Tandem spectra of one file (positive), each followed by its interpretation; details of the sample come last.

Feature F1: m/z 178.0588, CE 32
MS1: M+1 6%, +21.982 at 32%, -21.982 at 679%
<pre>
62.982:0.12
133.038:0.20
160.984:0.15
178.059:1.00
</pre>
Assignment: [M+Na]+ of C6H9N3O2, probably histidine, NC(Cc1c[nH]cn1)C(=O)O. Retention time: 37 s.

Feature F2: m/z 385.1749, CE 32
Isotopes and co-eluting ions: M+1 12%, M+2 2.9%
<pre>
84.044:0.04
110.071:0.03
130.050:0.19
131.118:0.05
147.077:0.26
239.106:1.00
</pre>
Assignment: Tentative formulas, best first: C15H26N6O4P+ (score 0.27, explains 100%); C21H25N2O5+ (score 0.09, explains 94%). Small ions: 147.077 C5H11N2O3+, 130.050 C5H8NO3+. Retention time: 38 s.

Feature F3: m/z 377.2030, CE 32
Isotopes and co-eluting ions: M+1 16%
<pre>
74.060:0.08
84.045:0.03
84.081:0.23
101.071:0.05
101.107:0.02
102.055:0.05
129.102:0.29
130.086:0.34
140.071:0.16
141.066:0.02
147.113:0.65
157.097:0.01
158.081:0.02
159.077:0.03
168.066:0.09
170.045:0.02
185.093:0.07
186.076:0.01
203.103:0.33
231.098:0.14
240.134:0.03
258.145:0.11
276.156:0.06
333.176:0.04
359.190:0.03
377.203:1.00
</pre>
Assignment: Tentatively TEK, CC(O)C(N)C(=O)NC(CCC(=O)O)C(=O)NC(CCCCN)C(=O)O or a related isomer (C15H28N4O7, [M+H]+). Retention time: 38 s.
Assigned peaks: 74.060: C3H8NO+; 84.045: C4H6NO+; 84.081: C5H10N+; 101.071: C4H9N2O+; 102.055: C4H8NO2+; 129.102: C6H13N2O+; 130.086: C6H12NO2+; 140.071: C7H10NO2+; 147.113: C6H15N2O2+; 159.077: C6H11N2O3+; 168.066: C8H10NO3+; 185.093: C8H13N2O3+; 203.103: C8H15N2O4+; 231.098: C9H15N2O5+; 240.134: C11H18N3O3+; 258.145: C11H20N3O4+; 276.156: C11H22N3O5+; 333.176: C13H25N4O6+; 377.203: C15H29N4O7+ (precursor)
Possible structures for C15H28N4O7 [M+H]+ (probability): 0.29 TEK, CC(O)C(N)C(=O)NC(CCC(=O)O)C(=O)NC(CCCCN)C(=O)O; 0.71 other

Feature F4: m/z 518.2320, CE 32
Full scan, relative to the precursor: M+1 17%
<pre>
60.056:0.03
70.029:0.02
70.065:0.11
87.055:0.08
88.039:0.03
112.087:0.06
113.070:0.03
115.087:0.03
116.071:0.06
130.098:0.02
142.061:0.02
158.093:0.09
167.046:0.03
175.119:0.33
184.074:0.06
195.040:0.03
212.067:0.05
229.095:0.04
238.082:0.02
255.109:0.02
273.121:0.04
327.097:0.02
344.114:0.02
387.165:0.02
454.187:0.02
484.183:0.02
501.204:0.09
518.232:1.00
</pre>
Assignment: Best ion formula, uncertain: C18H40N5O8S2+. This ion alone may not settle the call. Retention time: 39 s.
Assigned peaks: 70.029: C3H4NO+; 70.065: C4H8N+; 87.055: C3H7N2O+; 88.039: C3H6NO2+; 112.087: C5H10N3+; 113.070: C5H9N2O+; 115.087: C5H11N2O+; 116.071: C5H10NO2+; 130.098: C5H12N3O+; 142.061: C5H8N3O2+; 158.093: C6H12N3O2+; 167.046: C7H7N2O3+; 175.119: C6H15N4O2+; 184.074: C9H12O4+•; 195.040: C8H7N2O4+; 212.067: C8H10N3O4+; 238.082: C10H12N3O4+; 327.097: C9H19N4O7S+; 501.204: C18H37N4O8S2+; 518.232: C18H40N5O8S2+ (precursor)

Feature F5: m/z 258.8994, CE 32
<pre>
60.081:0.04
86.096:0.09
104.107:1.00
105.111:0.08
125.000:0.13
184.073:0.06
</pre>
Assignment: Probably not a sample metabolite as such: salt cluster ion, C3H3O6Na2K2+. This scan alone may not settle the call. Retention time: 38 s.

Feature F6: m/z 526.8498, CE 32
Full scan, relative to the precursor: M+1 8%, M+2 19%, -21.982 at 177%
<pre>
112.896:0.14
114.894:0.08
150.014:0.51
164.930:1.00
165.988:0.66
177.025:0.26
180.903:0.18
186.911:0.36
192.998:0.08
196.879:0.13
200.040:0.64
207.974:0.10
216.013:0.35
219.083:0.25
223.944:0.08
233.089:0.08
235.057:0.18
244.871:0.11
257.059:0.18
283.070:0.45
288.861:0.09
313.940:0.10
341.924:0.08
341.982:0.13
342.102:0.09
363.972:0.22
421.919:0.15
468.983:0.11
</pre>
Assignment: Likely inorganic or metal-containing ion. This scan alone may not settle the call. Retention time: 36 s.

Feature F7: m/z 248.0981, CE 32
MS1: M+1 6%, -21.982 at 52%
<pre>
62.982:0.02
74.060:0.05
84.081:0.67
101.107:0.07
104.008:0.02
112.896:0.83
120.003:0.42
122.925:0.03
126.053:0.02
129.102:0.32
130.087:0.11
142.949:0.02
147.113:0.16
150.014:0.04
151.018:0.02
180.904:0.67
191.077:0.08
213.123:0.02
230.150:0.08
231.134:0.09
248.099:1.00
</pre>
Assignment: Unassigned. Retention time: 36 s.

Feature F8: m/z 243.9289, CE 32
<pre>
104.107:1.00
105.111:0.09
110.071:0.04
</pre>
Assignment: Likely inorganic or metal-containing ion. This scan alone may not settle the call. Retention time: 36 s.

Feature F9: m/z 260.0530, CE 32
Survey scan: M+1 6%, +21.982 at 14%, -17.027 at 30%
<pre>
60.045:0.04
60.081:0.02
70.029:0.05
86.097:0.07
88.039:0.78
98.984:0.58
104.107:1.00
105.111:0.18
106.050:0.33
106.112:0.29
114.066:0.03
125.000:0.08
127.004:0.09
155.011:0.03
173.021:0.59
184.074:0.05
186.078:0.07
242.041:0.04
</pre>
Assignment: [M+H]+ of C6H14NO8P, probably glycero-3-phosphoserine, NC(COP(=O)(O)OCC(O)CO)C(=O)O. Class: Glycerophospholipids. Retention time: 40 s.
Assigned peaks: 70.029: C3H4NO+; 86.097: C5H12N+; 88.039: C3H6NO2+; 98.984: H4O4P+; 104.107: C5H14NO+; 106.050: C3H8NO3+; 125.000: C2H6O4P+; 173.021: C3H10O6P+
Possible structures for C6H14NO8P [M+H]+ (probability): 0.74 glycero-3-phosphoserine, NC(COP(=O)(O)OCC(O)CO)C(=O)O; 0.05 NC(COP(=O)(O)OC(CO)CO)C(=O)O; 0.21 other

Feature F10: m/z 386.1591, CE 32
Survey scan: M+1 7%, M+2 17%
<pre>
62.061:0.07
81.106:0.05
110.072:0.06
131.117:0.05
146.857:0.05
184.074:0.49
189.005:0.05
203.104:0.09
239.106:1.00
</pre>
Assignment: Small ions: 110.072 C5H8N3+, 62.061 C2H8NO+. Retention time: 39 s.

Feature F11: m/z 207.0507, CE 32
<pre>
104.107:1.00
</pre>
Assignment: Best ion formula, uncertain: C6H13KN2NaO2+. This ion alone may not settle the call. Much of the strong signal is not assigned to this ion. The spectrum may be mixed. Retention time: 37 s.

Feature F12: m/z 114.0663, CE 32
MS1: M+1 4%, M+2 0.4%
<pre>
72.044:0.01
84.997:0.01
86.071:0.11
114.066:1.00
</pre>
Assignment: C4H8N3O+; most likely C4H7N3O as [M+H]+. No structure assigned. Retention time: 40 s.
Assigned peaks: 72.044: C3H6NO+; 86.071: C3H8N3+; 114.066: C4H8N3O+ (precursor)
Possible structures for C4H7N3O [M+H]+ (probability): 0.30 Creatinine, CN1CC(=O)NC1=N; 0.70 other

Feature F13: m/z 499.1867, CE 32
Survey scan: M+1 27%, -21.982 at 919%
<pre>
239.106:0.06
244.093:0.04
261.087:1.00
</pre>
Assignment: Best ion formula, uncertain: C16H36N4NaO8S2+. Retention time: 38 s.
Assigned peaks: 239.106: C8H19N2O4S+; 244.093: C9H14N3O5+

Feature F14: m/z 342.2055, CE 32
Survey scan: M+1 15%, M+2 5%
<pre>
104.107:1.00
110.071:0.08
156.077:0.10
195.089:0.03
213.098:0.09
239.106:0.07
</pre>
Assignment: Small ions: 110.071 C5H8N3+, 104.107 C5H14NO+. Retention time: 38 s.

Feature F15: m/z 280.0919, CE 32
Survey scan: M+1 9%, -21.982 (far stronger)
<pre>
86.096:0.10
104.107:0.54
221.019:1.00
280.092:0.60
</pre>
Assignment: [M+Na]+ of C8H20NO6P, probably Glycero-3-phosphocholine, C[N+](C)(C)CCOP(=O)([O-])OCC(O)CO. Retention time: 39 s.
Assigned peaks: 86.096: C5H12N+; 104.107: C5H14NO+ choline; 221.019: C5H11NaO6P+ (piece *CCOP(=O)([O-])OCC(O)CO); 280.092: C8H20NNaO6P+ (precursor)
Possible structures for C8H20NO6P [M+Na]+ (probability): 0.80 Glycero-3-phosphocholine, C[N+](C)(C)CCOP(=O)([O-])OCC(O)CO; 0.20 other

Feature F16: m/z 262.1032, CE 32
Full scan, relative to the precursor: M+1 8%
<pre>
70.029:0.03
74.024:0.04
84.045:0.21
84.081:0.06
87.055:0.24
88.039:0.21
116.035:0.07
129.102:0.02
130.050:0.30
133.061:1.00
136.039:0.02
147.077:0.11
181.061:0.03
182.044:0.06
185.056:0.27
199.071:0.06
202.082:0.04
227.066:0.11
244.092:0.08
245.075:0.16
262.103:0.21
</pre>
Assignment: Tentatively NC(=O)CCC(NC(=O)CC(N)C(=O)O)C(=O)O or a related isomer (C9H15N3O6, [M+H]+). Retention time: 39 s.
Assigned peaks: 84.045: C4H6NO+; 84.081: C5H10N+; 87.055: C3H7N2O+; 88.039: C3H6NO2+; 116.035: C4H6NO3+; 130.050: C5H8NO3+; 133.061: C4H9N2O3+; 147.077: C5H11N2O3+; 182.044: C8H8NO4+; 185.056: C7H9N2O4+; 199.071: C8H11N2O4+; 227.066: C9H11N2O5+; 262.103: C9H16N3O6+ (precursor)
Possible structures for C9H15N3O6 [M+H]+ (probability): 0.27 NC(=O)CCC(NC(=O)CC(N)C(=O)O)C(=O)O; 0.12 aspartylglutamine, NC(=O)CCC(NC(=O)C(N)CC(=O)O)C(=O)O; 0.06 gamma-Glutamylasparagine, NC(=O)CC(NC(=O)CCC(N)C(=O)O)C(=O)O; 0.55 other

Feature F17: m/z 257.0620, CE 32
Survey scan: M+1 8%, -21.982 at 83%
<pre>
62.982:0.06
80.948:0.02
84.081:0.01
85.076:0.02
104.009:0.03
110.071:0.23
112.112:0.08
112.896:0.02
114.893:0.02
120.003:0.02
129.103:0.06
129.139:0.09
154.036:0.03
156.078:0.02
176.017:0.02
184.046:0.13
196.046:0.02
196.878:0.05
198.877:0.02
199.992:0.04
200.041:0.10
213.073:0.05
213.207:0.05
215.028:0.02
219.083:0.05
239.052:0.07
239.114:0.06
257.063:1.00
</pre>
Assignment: Losses from the precursor: H2O to 239.052, CO2 to 213.073. Retention time: 36 s.

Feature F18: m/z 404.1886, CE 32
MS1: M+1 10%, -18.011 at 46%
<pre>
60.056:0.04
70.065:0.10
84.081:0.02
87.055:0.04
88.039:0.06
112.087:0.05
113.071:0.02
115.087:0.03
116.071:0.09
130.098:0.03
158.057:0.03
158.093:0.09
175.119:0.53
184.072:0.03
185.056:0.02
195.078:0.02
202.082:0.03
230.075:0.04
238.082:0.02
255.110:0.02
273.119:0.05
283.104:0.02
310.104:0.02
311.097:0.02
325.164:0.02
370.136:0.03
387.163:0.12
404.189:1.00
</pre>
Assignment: Tentatively Asn-Asp-Arg, NC(=O)CC(N)C(=O)NC(CC(=O)O)C(=O)NC(CCCN=C(N)N)C(=O)O or a related isomer (C14H25N7O7, [M+H]+). Class: Polypeptides. Retention time: 38 s.
Assigned peaks: 70.065: C4H8N+; 87.055: C3H7N2O+; 88.039: C3H6NO2+; 112.087: C5H10N3+; 115.087: C5H11N2O+; 116.071: C5H10NO2+; 130.098: C5H12N3O+; 158.057: C5H8N3O3+; 158.093: C6H12N3O2+; 175.119: C6H15N4O2+; 184.072: C7H10N3O3+; 202.082: C7H12N3O4+; 273.119: C10H17N4O5+; 387.163: C14H23N6O7+; 404.189: C14H26N7O7+ (precursor)
Possible structures for C14H25N7O7 [M+H]+ (probability): 0.41 Asn-Asp-Arg, NC(=O)CC(N)C(=O)NC(CC(=O)O)C(=O)NC(CCCN=C(N)N)C(=O)O; 0.59 other

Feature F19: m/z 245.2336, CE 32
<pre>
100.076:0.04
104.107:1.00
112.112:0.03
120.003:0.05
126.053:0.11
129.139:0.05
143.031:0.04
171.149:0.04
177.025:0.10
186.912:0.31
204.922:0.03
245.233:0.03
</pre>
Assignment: [M+H]+ of C12H28N4O, probably N1-acetylspermine, CC(=O)NCCCNCCCCNCCCN. This scan alone may not settle the call. The spectrum may be mixed. Retention time: 36 s.
Assigned peaks: 104.107: C5H14NO+; 129.139: C7H17N2+ (piece *CCCCNCCCN); 171.149: C9H19N2O+ (piece *CCCCNCCCNC(C)=O); 245.233: C12H29N4O+ (precursor)
Possible structures for C12H28N4O [M+H]+ (probability): 0.87 N1-acetylspermine, CC(=O)NCCCNCCCCNCCCN; 0.13 other

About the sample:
Sample origin: Homo sapiens
Instrument: Thermo Q Exactive HF-X Orbitrap
Preparation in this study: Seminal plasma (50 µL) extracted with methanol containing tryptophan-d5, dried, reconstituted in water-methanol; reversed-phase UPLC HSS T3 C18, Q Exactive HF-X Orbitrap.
Clinical group: low semen quality
Material: seminal plasma
Birth outcome: Not-live birth
Sample: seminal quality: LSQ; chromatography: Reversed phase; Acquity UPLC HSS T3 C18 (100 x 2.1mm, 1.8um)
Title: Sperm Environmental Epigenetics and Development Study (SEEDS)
